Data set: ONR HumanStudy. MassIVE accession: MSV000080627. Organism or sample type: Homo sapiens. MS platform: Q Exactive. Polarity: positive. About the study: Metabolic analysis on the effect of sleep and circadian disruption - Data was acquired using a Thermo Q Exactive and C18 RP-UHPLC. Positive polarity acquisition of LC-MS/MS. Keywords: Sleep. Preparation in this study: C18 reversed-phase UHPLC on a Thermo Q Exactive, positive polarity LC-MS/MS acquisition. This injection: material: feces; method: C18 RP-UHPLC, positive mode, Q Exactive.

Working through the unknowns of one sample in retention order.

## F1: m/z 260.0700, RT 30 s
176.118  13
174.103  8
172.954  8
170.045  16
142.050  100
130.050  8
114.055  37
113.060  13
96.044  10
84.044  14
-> Small ions: 142.050 C6H8NO3+, 114.055 C5H8NO2+, 84.044 C4H6NO+. Ranked ion formulas (unconfirmed): C9H14N3O4S+, score 0.29.

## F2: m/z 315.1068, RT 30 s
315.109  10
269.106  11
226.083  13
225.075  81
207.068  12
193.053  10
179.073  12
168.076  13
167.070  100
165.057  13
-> Unknown.

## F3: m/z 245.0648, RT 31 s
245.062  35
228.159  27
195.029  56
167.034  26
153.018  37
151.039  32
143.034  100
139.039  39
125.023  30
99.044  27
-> Tentative composition C10H13O7+. This ion alone may not settle the call. Estimated probability 0.83.

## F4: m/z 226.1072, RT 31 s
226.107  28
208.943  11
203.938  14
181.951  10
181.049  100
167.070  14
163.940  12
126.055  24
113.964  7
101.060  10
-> Precursor loses C2H7N to 181.049. Fragments: 181.049 C9H9O4+, 167.070 C9H11O3+, 126.055 C6H8NO2+, 101.060 C5H9O2+. C11H16NO4+; most likely C11H15NO4 as [M+H]+. No structure assigned. Estimated probability 0.84.

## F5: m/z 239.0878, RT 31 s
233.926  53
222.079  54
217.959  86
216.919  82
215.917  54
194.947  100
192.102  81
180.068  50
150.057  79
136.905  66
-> No confident match or formula.

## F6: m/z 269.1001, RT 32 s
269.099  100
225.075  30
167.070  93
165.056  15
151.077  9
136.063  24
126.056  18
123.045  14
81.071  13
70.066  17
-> Small ions: 81.071 C6H9+, 70.066 C4H8N+.

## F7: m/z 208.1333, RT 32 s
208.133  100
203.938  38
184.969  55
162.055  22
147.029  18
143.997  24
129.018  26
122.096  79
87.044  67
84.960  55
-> Tentative composition C12H18NO2+. This scan alone may not settle the call. Much of the strong signal is not assigned to this ion.

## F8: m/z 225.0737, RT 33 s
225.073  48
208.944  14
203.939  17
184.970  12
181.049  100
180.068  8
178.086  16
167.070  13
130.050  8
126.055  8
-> Small ions: 130.050 C5H8NO3+. Ranked ion formulas (unconfirmed): C11H13O5+, score 0.17.

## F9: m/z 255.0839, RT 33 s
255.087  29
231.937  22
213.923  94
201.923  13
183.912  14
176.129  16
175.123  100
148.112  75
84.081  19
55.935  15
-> Small ions: 84.081 C5H10N+.

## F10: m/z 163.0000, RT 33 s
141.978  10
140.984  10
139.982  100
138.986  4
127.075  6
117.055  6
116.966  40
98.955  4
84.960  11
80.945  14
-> Reads as inorganic or metal-containing ion. Estimated probability 0.80.

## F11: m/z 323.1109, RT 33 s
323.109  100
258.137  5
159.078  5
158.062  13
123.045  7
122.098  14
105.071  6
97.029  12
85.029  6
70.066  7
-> Small ions: 123.045 C7H7O2+, 122.098 C8H12N+, 70.066 C4H8N+.

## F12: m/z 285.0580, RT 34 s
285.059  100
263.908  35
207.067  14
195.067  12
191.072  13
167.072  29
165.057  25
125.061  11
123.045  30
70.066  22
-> Small ions: 125.061 C7H9O2+, 70.066 C4H8N+.

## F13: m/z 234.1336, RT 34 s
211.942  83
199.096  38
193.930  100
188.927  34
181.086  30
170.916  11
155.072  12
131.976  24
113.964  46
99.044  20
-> Precursor loses H2O + NH3 to 199.096. Ion formula C10H20NO5+; adduct and structure open. This scan alone may not settle the call. Much of the strong signal is not assigned to this ion.

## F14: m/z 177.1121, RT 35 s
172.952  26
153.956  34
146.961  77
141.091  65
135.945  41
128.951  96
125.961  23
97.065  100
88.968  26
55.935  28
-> Precursor loses 2 H2O to 141.091. Main product ions: 141.091 C8H13O2+, 97.065 C6H9O+. C8H17O4+; most likely C8H16O4 as [M+H]+. No structure assigned. Much of the strong signal is not assigned to this ion.

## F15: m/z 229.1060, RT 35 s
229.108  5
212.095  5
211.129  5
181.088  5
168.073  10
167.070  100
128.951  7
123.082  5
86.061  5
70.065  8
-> C11H17O5+; most likely C11H16O5 as [M+H]+. No structure assigned. This scan alone may not settle the call. Estimated probability 0.82.
Ranked candidates for C11H16O5 [M+H]+: 0.26 chlamydospordiol, COc1cc(=O)oc(C(C)C(C)O)c1CO | 0.74 something else
